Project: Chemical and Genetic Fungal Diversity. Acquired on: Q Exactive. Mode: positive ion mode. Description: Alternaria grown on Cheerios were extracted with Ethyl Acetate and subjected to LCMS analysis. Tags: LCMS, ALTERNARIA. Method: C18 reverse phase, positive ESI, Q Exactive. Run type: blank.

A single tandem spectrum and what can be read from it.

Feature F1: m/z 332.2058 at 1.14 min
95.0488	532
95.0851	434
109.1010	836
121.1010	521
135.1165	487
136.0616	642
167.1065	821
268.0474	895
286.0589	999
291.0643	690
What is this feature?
The ion is C16H30NO6+. This scan alone may not settle the call. Confidence 0.97.
Peaks:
95.0488: C6H7O+
95.0851: C7H11+
109.1010: C8H13+
121.1010: C9H13+
135.1165: C10H15+
167.1065: C10H15O2+
